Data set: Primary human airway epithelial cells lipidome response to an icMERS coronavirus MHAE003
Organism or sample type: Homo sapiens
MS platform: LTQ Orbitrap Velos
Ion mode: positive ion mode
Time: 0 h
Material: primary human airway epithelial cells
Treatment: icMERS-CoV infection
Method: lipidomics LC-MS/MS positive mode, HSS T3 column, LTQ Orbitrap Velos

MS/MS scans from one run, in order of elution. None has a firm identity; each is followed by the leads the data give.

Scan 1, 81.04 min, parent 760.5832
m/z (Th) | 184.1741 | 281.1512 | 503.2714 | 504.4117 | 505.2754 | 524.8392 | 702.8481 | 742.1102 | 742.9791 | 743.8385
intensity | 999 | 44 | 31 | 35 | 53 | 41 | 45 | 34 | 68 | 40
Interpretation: The ion is C42H83NO8P+. Some main peaks are unassigned, so the spectrum may be mixed.

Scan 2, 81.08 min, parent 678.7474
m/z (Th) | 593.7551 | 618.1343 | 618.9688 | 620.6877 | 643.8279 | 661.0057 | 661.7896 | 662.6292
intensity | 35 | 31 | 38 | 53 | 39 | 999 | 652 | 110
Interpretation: Likely inorganic or metal-containing ion. A better scan would help confirm this.

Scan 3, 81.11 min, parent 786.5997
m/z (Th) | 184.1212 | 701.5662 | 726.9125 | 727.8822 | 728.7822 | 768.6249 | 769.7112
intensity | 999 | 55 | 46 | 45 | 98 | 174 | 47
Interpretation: Tentative composition C44H85NO8P+. Some main peaks are unassigned, so the spectrum may be mixed.

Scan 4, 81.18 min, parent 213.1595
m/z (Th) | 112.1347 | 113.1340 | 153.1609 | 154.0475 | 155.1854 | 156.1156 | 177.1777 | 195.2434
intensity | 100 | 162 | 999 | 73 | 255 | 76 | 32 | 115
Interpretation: The ion is C11H21N2O2+. A better scan would help confirm this.

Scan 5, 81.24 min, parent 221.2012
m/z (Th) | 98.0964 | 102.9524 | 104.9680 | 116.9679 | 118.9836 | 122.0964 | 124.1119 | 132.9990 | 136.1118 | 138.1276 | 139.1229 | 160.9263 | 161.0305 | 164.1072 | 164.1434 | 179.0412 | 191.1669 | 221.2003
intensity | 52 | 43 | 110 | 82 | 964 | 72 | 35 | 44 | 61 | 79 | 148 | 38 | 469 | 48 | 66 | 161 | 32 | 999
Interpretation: Tentative composition C14H25N2+. Another ion of the same compound would help confirm this.

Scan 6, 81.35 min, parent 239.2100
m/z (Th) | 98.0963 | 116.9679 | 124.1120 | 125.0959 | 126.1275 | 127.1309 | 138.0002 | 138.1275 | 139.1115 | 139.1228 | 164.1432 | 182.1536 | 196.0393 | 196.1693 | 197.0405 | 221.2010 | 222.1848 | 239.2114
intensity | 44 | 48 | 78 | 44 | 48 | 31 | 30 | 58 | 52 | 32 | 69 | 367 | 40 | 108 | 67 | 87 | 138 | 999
label | C6H12N+ (loss of C8H15NO) | - | C8H14N+ (loss of C6H13NO) | C8H13O+ (loss of C6H14N2) | C8H16N+ (loss of C6H11NO) | - | - | C9H16N+ (loss of C5H11NO) | C9H15O+ (loss of C5H12N2) | C8H15N2+ (loss of C6H12O) | C11H18N+ (loss of C3H9NO) | C11H20NO+ (loss of C3H7N) | - | C12H22NO+ (loss of C2H5N) | - | C14H25N2+ (loss of H2O) | C14H24NO+ (loss of NH3) | C14H27N2O+ (precursor)
Interpretation: Likely formula C14H26N2O ([M+H]+, ion C14H27N2O+).

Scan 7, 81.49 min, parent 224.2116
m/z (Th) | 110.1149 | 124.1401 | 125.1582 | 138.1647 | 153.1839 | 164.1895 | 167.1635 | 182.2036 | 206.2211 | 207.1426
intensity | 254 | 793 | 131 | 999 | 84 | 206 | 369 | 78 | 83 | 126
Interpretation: The ion is C13H26N3+. A better scan would help confirm this. Some main peaks are unassigned, so the spectrum may be mixed.

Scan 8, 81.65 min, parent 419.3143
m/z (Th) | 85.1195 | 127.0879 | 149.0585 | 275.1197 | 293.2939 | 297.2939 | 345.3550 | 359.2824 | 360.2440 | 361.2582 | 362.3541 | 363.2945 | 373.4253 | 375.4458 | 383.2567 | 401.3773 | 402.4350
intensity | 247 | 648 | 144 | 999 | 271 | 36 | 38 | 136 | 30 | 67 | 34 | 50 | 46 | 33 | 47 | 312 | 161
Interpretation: Tentative composition C26H43O4+. A better scan would help confirm this. Some main peaks are unassigned, so the spectrum may be mixed.

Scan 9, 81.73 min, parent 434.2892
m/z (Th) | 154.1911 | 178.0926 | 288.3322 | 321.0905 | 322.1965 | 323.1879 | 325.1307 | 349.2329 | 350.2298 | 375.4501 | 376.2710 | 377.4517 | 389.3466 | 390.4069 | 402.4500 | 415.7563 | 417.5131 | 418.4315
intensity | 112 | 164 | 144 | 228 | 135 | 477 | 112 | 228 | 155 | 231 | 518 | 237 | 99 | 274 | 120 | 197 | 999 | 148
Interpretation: Tentative composition C25H40NO5+. A better scan would help confirm this. Some main peaks are unassigned, so the spectrum may be mixed.

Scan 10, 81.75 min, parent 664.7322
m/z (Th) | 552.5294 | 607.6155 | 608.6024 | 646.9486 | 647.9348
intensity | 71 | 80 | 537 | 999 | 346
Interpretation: Likely inorganic or metal-containing ion.

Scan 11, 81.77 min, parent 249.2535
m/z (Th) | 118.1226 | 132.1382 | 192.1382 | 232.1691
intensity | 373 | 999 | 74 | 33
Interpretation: Fragments with one fitting formula: 132.1382 C7H18NO+, 118.1226 C6H16NO+. No formula scored well. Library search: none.

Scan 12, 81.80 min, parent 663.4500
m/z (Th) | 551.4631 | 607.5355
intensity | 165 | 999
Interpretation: The ion is C42H64O4P+. A better scan would help confirm this. Some main peaks are unassigned, so the spectrum may be mixed.

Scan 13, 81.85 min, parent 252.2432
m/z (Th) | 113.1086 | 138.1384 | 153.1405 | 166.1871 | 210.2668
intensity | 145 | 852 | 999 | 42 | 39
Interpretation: The ion is C15H30N3+. A better scan would help confirm this. Some main peaks are unassigned, so the spectrum may be mixed.

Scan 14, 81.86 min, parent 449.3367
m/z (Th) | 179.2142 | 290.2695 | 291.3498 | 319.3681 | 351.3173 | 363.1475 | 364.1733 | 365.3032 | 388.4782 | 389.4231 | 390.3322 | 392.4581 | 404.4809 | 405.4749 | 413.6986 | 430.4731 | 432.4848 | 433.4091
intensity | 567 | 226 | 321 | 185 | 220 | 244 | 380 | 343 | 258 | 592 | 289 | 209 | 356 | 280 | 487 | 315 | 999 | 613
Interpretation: Tentative composition C26H45N2O4+. A better scan would help confirm this. Some main peaks are unassigned, so the spectrum may be mixed.

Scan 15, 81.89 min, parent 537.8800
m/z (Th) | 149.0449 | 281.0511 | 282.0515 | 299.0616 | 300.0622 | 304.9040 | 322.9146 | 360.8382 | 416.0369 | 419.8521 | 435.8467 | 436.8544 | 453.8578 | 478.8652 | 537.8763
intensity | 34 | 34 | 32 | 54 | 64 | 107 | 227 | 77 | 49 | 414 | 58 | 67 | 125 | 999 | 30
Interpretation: Likely inorganic or metal-containing ion.

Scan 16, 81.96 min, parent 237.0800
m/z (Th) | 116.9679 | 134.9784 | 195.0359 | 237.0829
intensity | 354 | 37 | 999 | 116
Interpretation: Likely calcium adduct ion: CaC8H21O3S+.

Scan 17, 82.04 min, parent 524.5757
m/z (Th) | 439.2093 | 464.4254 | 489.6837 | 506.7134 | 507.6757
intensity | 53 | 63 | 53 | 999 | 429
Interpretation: Tentative composition C35H74NO+.

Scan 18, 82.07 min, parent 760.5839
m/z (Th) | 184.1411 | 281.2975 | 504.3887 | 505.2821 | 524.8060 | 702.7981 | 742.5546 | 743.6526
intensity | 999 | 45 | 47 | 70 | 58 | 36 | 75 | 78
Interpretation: Tentative composition C42H83NO8P+. A better scan would help confirm this. Some main peaks are unassigned, so the spectrum may be mixed.

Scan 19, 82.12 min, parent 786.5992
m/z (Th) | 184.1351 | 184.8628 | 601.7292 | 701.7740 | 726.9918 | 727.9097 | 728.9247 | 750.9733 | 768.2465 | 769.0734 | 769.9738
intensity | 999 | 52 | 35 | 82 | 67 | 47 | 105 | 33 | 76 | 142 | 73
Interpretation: Tentative composition C44H85NO8P+. Some main peaks are unassigned, so the spectrum may be mixed.

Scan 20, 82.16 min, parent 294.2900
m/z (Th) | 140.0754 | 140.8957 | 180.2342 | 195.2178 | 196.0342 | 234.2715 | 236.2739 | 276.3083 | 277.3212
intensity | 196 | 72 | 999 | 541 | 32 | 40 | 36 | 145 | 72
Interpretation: The ion is C18H36N3+. A better scan would help confirm this. Some main peaks are unassigned, so the spectrum may be mixed.

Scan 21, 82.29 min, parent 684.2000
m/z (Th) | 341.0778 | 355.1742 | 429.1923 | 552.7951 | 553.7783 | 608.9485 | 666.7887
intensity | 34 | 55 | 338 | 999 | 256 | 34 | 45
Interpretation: Likely siloxane background ion. A better scan would help confirm this.

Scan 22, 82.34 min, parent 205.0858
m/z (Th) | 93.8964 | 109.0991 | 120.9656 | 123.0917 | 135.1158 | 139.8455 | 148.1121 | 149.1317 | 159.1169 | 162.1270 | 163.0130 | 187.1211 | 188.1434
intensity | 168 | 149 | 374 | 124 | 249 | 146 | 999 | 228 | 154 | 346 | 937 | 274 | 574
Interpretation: Fragments with one fitting formula: 123.0917 C7H11N2+. No formula scored well. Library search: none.

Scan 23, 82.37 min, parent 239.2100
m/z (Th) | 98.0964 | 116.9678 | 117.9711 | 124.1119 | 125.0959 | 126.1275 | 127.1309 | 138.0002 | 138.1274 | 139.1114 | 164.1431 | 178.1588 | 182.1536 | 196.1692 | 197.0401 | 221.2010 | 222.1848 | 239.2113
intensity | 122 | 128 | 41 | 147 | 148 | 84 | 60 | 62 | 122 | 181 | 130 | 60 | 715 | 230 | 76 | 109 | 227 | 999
label | C6H12N+ (loss of C8H15NO) | - | - | C8H14N+ (loss of C6H13NO) | C8H13O+ (loss of C6H14N2) | C8H16N+ (loss of C6H11NO) | - | - | C9H16N+ (loss of C5H11NO) | C9H15O+ (loss of C5H12N2) | C11H18N+ (loss of C3H9NO) | C12H20N+ (loss of C2H7NO) | C11H20NO+ (loss of C3H7N) | C12H22NO+ (loss of C2H5N) | - | C14H25N2+ (loss of H2O) | C14H24NO+ (loss of NH3) | C14H27N2O+ (precursor)
Interpretation: Likely formula C14H26N2O ([M+H]+, ion C14H27N2O+).

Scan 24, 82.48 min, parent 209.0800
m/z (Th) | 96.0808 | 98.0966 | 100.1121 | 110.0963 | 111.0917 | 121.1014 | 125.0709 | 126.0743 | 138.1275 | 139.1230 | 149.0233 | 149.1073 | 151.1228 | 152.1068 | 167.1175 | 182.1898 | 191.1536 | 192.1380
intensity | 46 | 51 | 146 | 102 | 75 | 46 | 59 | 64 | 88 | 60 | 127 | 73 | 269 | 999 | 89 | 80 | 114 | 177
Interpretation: Tentative composition C11H13O4+. A better scan would help confirm this.

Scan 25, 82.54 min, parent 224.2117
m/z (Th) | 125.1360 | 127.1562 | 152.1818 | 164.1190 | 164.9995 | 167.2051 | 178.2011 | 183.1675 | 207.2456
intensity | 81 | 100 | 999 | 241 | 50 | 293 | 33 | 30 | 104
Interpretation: The ion is C13H26N3+. A better scan would help confirm this. Some main peaks are unassigned, so the spectrum may be mixed.
